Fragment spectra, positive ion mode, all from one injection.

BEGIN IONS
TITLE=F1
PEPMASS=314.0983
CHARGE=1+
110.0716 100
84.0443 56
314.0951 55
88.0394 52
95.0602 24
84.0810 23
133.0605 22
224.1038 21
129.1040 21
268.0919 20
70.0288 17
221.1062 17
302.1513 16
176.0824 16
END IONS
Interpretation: By mass alone: 110.0716 C5H8N3+, 95.0602 C5H7N2+, 88.0394 C3H6NO2+, 84.0810 C5H10N+, 84.0443 C4H6NO+, 70.0288 C3H4NO+. Often a marker: 110.0716 (histidine immonium), 84.0810 (lysine or pipecolate immonium), 84.0443 (glutamate or glutamine fragment); isomers are possible. No formula scored well. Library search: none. The spectrum may be mixed. Elutes at 0.7 min. CE 32.

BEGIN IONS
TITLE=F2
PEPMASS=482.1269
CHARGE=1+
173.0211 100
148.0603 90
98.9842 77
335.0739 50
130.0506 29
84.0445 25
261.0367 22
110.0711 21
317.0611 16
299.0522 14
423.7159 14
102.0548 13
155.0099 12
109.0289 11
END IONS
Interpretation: By mass alone: 130.0506 C5H8NO3+, 110.0711 C5H8N3+, 109.0289 C6H5O2+, 102.0548 C4H8NO2+, 84.0445 C4H6NO+. Often a marker: 110.0711 (histidine immonium), 84.0445 (glutamate or glutamine fragment); isomers are possible. No formula scored well. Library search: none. Elutes at 0.7 min. CE 32.

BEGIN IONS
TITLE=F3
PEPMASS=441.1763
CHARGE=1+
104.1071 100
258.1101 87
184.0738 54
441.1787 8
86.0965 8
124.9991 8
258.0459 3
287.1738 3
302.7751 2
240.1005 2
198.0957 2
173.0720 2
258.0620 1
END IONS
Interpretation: By mass alone: 104.1071 C5H14NO+, 86.0965 C5H12N+. Often a marker: 104.1071 (choline); isomers are possible. No formula scored well. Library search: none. Elutes at 0.7 min. CE 32.

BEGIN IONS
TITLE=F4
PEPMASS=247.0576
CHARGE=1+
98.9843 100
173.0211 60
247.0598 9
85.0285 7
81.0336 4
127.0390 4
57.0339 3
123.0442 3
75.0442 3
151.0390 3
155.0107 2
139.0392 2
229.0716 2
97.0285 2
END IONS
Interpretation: Likely glycero-3-phospho-(1'-glycerol), O=P(O)(OCC(O)CO)OCC(O)CO (C6H15O8P, [M+H]+). Elutes at 0.7 min. CE 32.
Chance of each structure for C6H15O8P [M+H]+: glycero-3-phospho-(1'-glycerol), O=P(O)(OCC(O)CO)OCC(O)CO (0.71) | O=P(O)(OCC(O)CO)OC(CO)CO (0.04) | none of these (0.25)

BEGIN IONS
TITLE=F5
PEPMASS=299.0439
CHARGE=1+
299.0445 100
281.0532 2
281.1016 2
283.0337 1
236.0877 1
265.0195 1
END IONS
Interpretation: Ion formula C8H17KN2NaO4S+; adduct and structure open. This ion alone may not settle the call. Elutes at 0.6 min. CE 32.

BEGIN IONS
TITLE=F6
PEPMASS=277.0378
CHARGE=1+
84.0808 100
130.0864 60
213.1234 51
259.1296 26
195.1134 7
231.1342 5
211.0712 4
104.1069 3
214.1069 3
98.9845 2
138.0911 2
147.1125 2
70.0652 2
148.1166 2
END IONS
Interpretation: No formula scored well. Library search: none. Elutes at 0.6 min. CE 32.

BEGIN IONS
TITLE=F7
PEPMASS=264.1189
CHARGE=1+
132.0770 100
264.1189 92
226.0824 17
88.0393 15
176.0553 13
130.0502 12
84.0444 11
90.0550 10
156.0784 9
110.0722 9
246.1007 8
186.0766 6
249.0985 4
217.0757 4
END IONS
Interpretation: Precursor loses C5H8O4 to 132.0770. Best ion formula, uncertain: C9H18N3O6+. Elutes at 0.7 min. CE 32.

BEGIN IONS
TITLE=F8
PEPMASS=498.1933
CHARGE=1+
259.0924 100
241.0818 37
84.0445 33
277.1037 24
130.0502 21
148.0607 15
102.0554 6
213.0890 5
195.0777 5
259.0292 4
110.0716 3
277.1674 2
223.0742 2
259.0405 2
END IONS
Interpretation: C17H29N7NaO9+; most likely C17H29N7O9 as [M+Na]+. No structure assigned. This ion alone may not settle the call. Elutes at 0.8 min. CE 32.

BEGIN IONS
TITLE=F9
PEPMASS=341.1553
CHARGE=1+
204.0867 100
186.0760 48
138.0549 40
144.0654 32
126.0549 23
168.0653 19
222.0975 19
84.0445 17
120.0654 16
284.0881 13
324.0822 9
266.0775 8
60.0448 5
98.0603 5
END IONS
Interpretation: Best ion formula, uncertain: C12H25N2O9+. Elutes at 0.7 min. CE 32.

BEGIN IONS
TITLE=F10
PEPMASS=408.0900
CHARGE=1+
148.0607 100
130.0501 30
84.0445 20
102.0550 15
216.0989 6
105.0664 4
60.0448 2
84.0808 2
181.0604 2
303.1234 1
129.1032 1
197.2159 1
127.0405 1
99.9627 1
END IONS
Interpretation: By mass alone: 148.0607 C5H10NO4+, 130.0501 C5H8NO3+, 102.0550 C4H8NO2+, 84.0445 C4H6NO+. Often a marker: 84.0445 (glutamate or glutamine fragment); isomers are possible. No formula scored well. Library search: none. Elutes at 0.7 min. CE 32.

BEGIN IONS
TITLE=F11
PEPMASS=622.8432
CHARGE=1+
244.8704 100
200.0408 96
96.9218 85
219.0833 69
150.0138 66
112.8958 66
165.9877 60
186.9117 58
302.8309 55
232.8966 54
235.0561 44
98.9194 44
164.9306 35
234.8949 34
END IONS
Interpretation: Likely inorganic or metal-containing ion. Elutes at 0.6 min. CE 32.

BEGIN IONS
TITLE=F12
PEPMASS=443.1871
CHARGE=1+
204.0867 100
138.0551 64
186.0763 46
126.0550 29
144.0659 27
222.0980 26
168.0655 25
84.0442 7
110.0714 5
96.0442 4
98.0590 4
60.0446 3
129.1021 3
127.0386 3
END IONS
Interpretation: Best ion formula, uncertain: C16H31N2O12+. Elutes at 0.7 min. CE 32.

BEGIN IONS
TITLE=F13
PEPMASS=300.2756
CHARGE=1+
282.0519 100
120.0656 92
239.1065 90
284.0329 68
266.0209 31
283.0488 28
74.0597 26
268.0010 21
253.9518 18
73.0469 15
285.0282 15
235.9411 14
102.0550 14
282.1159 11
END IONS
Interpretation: By mass alone: 74.0597 C3H8NO+. No formula scored well. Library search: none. Elutes at 0.6 min. CE 32.

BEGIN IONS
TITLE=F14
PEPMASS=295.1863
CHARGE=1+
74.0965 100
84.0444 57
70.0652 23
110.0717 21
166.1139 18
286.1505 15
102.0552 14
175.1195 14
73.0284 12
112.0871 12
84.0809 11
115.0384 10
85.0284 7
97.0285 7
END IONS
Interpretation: By mass alone: 112.0871 C5H10N3+, 110.0717 C5H8N3+, 102.0552 C4H8NO2+, 84.0809 C5H10N+, 84.0444 C4H6NO+, 74.0965 C4H12N+, 73.0284 C3H5O2+, 70.0652 C4H8N+. Often a marker: 110.0717 (histidine immonium), 84.0444 (glutamate or glutamine fragment), 70.0652 (proline immonium); isomers are possible. Ranked ion formulas (unconfirmed): C12H27N2O6+ 0.11. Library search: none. Elutes at 0.8 min. CE 32.

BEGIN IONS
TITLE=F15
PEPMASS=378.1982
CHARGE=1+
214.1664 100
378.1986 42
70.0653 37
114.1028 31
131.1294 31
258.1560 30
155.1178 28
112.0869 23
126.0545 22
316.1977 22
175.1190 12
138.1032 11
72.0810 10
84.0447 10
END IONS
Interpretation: Precursor loses C8H13NO5 to 175.1190. Best ion formula, uncertain: C14H28N5O7+. This ion alone may not settle the call. Elutes at 0.7 min. CE 32.

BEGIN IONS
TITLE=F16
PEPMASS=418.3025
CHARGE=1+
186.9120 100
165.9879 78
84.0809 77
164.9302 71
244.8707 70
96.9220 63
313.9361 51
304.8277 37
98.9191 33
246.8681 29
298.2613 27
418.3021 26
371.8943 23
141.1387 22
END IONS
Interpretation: By mass alone: 141.1387 C8H17N2+, 84.0809 C5H10N+. Often a marker: 84.0809 (lysine or pipecolate immonium); isomers are possible. No formula scored well. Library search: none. Elutes at 0.6 min. CE 32.

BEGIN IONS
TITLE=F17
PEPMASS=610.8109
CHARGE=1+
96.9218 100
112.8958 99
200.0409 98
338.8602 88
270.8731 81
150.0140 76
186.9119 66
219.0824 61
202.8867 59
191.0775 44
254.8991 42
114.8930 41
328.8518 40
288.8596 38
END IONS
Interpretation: Likely inorganic or metal-containing ion. Elutes at 0.6 min. CE 32.

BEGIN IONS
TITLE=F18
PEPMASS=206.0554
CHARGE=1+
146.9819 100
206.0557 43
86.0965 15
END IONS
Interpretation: Precursor loses C3H9N to 146.9819. Likely Phosphocholine, C[N+](C)(C)CCOP(=O)([O-])O (C5H14NO4P, [M+Na]+). Elutes at 0.6 min. CE 32.
Chance of each structure for C5H14NO4P [M+Na]+: Phosphocholine, C[N+](C)(C)CCOP(=O)([O-])O (0.89) | none of these (0.11)

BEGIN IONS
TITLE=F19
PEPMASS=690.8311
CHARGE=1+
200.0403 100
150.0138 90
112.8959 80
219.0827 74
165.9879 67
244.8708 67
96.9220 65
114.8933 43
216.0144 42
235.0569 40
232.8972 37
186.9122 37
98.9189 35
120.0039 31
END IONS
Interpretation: Likely inorganic or metal-containing ion. Elutes at 0.6 min. CE 32.

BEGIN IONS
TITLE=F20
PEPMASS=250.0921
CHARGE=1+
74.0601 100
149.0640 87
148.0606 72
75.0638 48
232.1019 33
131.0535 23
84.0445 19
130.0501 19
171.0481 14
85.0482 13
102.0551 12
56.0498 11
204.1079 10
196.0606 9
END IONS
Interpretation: Precursor loses C6H8O6 to 74.0601. Best ion formula, uncertain: C9H16NO7+. Elutes at 0.7 min. CE 32.

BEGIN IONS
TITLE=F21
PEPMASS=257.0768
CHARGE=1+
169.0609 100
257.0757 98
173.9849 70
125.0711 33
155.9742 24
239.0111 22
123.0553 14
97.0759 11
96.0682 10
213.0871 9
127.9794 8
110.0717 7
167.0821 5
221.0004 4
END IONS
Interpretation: Main product ions: 169.0609 C7H9N2O3+, 125.0711 C6H9N2O+, 123.0553 C6H7N2O+, 97.0759 C5H9N2+. Best ion formula, uncertain: C10H13N2O6+. Elutes at 0.8 min. CE 32.

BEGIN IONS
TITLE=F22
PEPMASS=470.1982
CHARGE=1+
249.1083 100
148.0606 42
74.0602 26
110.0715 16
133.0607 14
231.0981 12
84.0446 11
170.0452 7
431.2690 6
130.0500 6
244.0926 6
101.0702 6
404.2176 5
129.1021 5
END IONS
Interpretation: Ranked ion formulas (unconfirmed): C17H32N3O12+ 0.73. If right, neutral C17H31N3O12, [M+H]+. Assuming C17H32N3O12+: assigned ions: 249.1083 C9H17N2O6+, 148.0606 C5H10NO4+, 110.0715 C5H8N3+, 74.0602 C3H8NO+. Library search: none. Elutes at 0.8 min. CE 32.

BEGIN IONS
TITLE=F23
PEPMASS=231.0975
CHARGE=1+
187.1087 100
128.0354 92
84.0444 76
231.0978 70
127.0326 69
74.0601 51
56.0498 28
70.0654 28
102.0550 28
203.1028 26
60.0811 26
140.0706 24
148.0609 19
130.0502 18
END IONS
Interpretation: Precursor loses CO2 to 187.1087. Ion formula C9H15N2O5+; adduct and structure open. A better scan would help confirm this. The spectrum may be mixed. Elutes at 0.8 min. CE 32.

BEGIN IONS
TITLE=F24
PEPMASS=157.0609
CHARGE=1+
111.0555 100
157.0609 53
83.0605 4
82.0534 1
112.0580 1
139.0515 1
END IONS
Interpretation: Precursor loses CH2O2 to 111.0555. Peaks explained: 111.0555 C5H7N2O+, 83.0605 C4H7N2+. Likely O=C(O)C(O)Cc1c[nH]cn1 (C6H8N2O3, [M+H]+). Class: Azoles. Elutes at 0.7 min. CE 32.
Chance of each structure for C6H8N2O3 [M+H]+: O=C(O)C(O)Cc1c[nH]cn1 (0.79) | none of these (0.21)

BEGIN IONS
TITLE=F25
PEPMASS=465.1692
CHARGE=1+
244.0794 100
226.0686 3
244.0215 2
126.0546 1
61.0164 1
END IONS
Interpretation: Tentatively N-Acetyl-D-Mannosamine, CC(=O)NC(C=O)C(O)C(O)C(O)CO (C8H15NO6, [2M+Na]+). Class: Organooxygen compounds. This ion alone may not settle the call. Elutes at 0.8 min. CE 32.

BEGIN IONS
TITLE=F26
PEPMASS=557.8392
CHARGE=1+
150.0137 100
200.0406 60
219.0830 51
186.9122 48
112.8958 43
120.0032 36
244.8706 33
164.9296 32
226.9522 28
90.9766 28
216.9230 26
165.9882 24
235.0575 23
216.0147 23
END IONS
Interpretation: Likely inorganic or metal-containing ion. Elutes at 0.6 min. CE 32.

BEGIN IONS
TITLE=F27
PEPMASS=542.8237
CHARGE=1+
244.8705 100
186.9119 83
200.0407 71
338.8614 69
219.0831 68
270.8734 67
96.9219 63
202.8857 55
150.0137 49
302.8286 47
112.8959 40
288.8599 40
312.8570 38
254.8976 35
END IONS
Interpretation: Likely inorganic or metal-containing ion. Elutes at 0.6 min. CE 32.

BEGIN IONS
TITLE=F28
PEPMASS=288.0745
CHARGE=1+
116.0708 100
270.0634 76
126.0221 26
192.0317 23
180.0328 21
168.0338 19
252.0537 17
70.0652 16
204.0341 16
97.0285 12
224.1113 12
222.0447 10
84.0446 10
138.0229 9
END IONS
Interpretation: Precursor loses H2O to 270.0634, 2 H2O to 252.0537, C6H10O5 to 126.0221. By mass alone: 116.0708 C5H10NO2+, 97.0285 C5H5O2+, 84.0446 C4H6NO+, 70.0652 C4H8N+. Often a marker: 70.0652 (proline immonium); isomers are possible. Ranked ion formulas (unconfirmed): C11H15ClN3O4+ 0.30; C10H15N3O5P+ 0.18. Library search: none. Elutes at 0.7 min. CE 32.

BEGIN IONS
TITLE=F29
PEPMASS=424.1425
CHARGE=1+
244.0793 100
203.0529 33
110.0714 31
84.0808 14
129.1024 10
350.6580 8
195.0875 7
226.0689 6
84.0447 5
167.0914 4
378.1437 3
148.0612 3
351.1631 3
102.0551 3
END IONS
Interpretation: Precursor loses C6H12O6 to 244.0793. By mass alone: 129.1024 C6H13N2O+, 110.0714 C5H8N3+, 84.0808 C5H10N+, 84.0447 C4H6NO+. Often a marker: 110.0714 (histidine immonium); isomers are possible. No formula scored well. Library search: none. Elutes at 0.7 min. CE 32.

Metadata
Source: Homo sapiens
MS platform: Thermo Q Exactive HF-X Orbitrap
Birth outcome: Live birth
Material: seminal plasma
Clinical group: low semen quality
Sample metadata: chromatography: Reversed phase; Acquity UPLC HSS T3 C18 (100 x 2.1mm, 1.8um); seminal quality: LSQ
Dataset: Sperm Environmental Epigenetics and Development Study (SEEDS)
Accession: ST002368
